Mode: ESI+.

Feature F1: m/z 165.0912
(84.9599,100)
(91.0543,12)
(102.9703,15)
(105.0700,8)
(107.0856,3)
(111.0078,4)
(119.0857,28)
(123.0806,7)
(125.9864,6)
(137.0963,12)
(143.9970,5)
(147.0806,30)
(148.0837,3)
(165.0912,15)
Ion formula C10H13O2+; adduct and structure open. Much of the strong signal is not assigned to this ion. Eluted at 2.6 min.

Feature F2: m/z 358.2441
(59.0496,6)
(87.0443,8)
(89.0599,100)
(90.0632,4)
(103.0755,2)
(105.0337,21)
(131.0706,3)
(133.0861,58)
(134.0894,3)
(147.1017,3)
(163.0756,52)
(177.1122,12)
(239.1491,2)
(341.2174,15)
Tentatively COCCOCCOCCOCCOCCOCCOCCO (C15H32O8, [M+NH4]+). Class: Organooxygen compounds. (p = 0.66). Eluted at 2.3 min.
Possible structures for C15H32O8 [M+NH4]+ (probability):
  COCCOCCOCCOCCOCCOCCOCCO: 66%
  not listed: 34%
Peaks:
  341.2174 C15H33O8+
  177.1122 C8H17O4+
  163.0756 C10H11O2+
  133.0861 C6H13O3+
  105.0337 C7H5O+
  89.0599 C4H9O2+
  87.0443 C4H7O2+
  59.0496 C3H7O+

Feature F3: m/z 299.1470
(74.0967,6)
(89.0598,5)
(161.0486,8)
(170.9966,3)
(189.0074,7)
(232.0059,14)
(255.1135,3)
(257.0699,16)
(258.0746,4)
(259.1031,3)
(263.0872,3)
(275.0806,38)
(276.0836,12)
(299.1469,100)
Best ion formula, uncertain: C13H24NaO6+. This ion alone may not settle the call. Eluted at 2.7 min.

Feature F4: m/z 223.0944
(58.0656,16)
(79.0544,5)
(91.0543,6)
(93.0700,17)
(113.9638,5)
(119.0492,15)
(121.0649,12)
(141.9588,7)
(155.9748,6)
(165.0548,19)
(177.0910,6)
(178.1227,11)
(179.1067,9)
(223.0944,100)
C10H16NaO4+; most likely C10H16O4 as [M+Na]+. No structure assigned. Eluted at 2.6 min.

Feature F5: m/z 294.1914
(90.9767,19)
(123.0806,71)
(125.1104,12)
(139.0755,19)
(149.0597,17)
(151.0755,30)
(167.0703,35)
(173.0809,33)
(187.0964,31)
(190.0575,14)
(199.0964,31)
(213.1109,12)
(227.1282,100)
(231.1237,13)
Best ion formula, uncertain: C13H28NO6+. (p = 0.61). Eluted at 2.4 min.
Peaks:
  231.1237 C11H19O5+
  227.1282 C12H19O4+
  199.0964 C10H15O4+
  151.0755 C9H11O2+
  149.0597 C9H9O2+
  139.0755 C8H11O2+
  123.0806 C8H11O+

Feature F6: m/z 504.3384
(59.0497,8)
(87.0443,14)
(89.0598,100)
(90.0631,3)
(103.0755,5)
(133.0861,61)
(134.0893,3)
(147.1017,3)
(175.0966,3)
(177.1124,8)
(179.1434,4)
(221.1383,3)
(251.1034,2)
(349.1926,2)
Tentatively CCOCCOCCOCCOCCOCCOCCOCCOCCOCCOCCO (C22H46O11, [M+NH4]+). Class: Organooxygen compounds. (p = 0.61). Eluted at 2.7 min.
Possible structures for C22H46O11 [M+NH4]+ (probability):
  CCOCCOCCOCCOCCOCCOCCOCCOCCOCCOCCO: 61%
  OCCOCCOCCOCCOCCCCOCCOCCOCCOCCOCCO: 3%
  not listed: 36%
Peaks:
  179.1434 C12H19O+
  177.1124 C8H17O4+
  133.0861 C6H13O3+
  103.0755 C5H11O2+
  89.0598 C4H9O2+
  87.0443 C4H7O2+
  59.0497 C3H7O+

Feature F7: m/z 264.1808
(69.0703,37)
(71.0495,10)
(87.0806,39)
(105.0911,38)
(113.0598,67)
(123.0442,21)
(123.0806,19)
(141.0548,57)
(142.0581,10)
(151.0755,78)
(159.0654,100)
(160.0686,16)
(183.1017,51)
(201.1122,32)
Ion formula C12H26NO5+; adduct and structure open. (p = 0.94). Eluted at 2.5 min.
Peaks:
  201.1122 C10H17O4+
  183.1017 C10H15O3+
  151.0755 C9H11O2+
  141.0548 C7H9O3+
  123.0806 C8H11O+
  123.0442 C7H7O2+
  113.0598 C6H9O2+
  105.0911 C5H13O2+
  87.0806 C5H11O+
  71.0495 C4H7O+
  69.0703 C5H9+

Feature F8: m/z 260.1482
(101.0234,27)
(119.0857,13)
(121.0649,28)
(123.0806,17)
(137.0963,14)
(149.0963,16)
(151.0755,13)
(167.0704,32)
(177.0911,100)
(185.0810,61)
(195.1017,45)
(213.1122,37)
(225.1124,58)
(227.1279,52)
Best ion formula, uncertain: C12H22NO5+. (p = 0.78). Eluted at 2.7 min.
Peaks:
  225.1124 C12H17O4+
  213.1122 C11H17O4+
  195.1017 C11H15O3+
  185.0810 C9H13O4+
  177.0911 C11H13O2+
  167.0704 C9H11O3+
  151.0755 C9H11O2+
  149.0963 C10H13O+
  137.0963 C9H13O+
  123.0806 C8H11O+
  121.0649 C8H9O+
  119.0857 C9H11+
  101.0234 C4H5O3+

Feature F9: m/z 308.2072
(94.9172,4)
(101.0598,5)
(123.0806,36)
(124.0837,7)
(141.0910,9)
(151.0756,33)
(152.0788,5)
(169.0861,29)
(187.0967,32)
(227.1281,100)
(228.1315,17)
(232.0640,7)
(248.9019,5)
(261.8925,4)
C14H30NO6+; most likely C14H26O6 as [M+NH4]+. No structure assigned. (p = 0.79). Eluted at 2.4 min.
Peaks:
  227.1281 C12H19O4+
  169.0861 C9H13O3+
  151.0756 C9H11O2+
  141.0910 C8H13O2+
  123.0806 C8H11O+
  101.0598 C5H9O2+

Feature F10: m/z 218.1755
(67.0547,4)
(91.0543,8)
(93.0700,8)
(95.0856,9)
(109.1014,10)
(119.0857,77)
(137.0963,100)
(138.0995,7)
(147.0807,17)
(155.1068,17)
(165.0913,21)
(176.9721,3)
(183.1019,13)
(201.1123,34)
C11H24NO3+; most likely C11H20O3 as [M+NH4]+. No structure assigned. (p = 0.87). Eluted at 2.2 min.
Peaks:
  155.1068 C9H15O2+
  137.0963 C9H13O+
  119.0857 C9H11+
  109.1014 C8H13+
  95.0856 C7H11+
  93.0700 C7H9+
  91.0543 C7H7+
  67.0547 C5H7+

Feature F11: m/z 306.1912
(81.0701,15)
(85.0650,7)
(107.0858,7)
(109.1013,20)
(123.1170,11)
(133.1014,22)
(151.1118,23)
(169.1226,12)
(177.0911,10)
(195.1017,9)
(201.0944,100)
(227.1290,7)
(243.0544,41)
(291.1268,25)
Best ion formula, uncertain: C14H28NO6+. This scan alone may not settle the call. Much of the strong signal is not assigned to this ion. Eluted at 2.3 min.

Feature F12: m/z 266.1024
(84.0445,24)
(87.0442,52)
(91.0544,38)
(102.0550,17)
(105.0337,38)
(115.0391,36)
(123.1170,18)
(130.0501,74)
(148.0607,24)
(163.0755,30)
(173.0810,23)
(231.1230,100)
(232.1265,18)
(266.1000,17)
Ion formula C13H16NO5+; adduct and structure open. Class: Carboxylic acids and derivatives. (p = 0.99). Eluted at 2.4 min.
Peaks:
  266.1000 C13H16NO5+ precursor
  173.0810 C8H13O4+
  163.0755 C10H11O2+
  148.0607 C5H10NO4+
  130.0501 C5H8NO3+
  115.0391 C5H7O3+
  105.0337 C7H5O+
  102.0550 C4H8NO2+
  91.0544 C7H7+
  87.0442 C4H7O2+
  84.0445 C4H6NO+

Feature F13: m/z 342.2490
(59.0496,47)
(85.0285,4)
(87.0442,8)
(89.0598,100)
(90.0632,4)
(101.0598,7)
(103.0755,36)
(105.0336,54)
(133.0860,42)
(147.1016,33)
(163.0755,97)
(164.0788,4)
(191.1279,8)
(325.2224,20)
C15H36NO7+; most likely C15H32O7 as [M+NH4]+. No structure assigned. Class: Organooxygen compounds. (p = 0.86). Eluted at 2.6 min.
Possible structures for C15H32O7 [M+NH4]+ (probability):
  CCOCCOCCOCCOCCOCCOCCOC: 27%
  not listed: 73%
Peaks:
  325.2224 C15H33O7+
  163.0755 C10H11O2+
  147.1016 C7H15O3+
  133.0860 C6H13O3+
  105.0336 C7H5O+
  103.0755 C5H11O2+
  101.0598 C5H9O2+
  89.0598 C4H9O2+
  87.0442 C4H7O2+
  85.0285 C4H5O2+
  59.0496 C3H7O+

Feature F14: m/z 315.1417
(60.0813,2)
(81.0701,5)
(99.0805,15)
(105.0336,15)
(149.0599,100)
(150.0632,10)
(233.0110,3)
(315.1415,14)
Tentative formulas, best first: C13H24NaO7+ (score 0.63, explains 72%); C19H23O2S+ (score 0.23, explains 65%). Top candidate: [M+Na]+ of C13H24O7. Under C13H24NaO7+: fragment formulas: 149.0599 C9H9O2+, 105.0336 C7H5O+, 99.0805 C6H11O+, 81.0701 C6H9+. Eluted at 2.6 min.

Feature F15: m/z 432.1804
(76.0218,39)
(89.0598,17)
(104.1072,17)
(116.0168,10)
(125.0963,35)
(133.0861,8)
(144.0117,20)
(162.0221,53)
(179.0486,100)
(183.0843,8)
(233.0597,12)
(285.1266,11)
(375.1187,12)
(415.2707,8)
Best ion formula, uncertain: C18H30N3O7S+. (p = 0.82). Eluted at 2.5 min.
Peaks:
  285.1266 C13H21N2O3S+
  183.0843 C10H15OS+
  162.0221 C5H8NO3S+
  144.0117 C5H6NO2S+
  133.0861 C6H13O3+
  125.0963 C8H13O+
  116.0168 C4H6NOS+
  104.1072 C5H14NO+
  89.0598 C4H9O2+
  76.0218 C2H6NS+

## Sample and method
Organism: Mus musculus
Instrument: Q Exactive
Study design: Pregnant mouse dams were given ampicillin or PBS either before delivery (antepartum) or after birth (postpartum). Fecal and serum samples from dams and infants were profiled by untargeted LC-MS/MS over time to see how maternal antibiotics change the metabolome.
Sample: material: serum; method: C18 positive mode DDA Q Exactive
Title: Maternal Infant Mouse Antibiotics
Tags: antibiotics, milk
Repository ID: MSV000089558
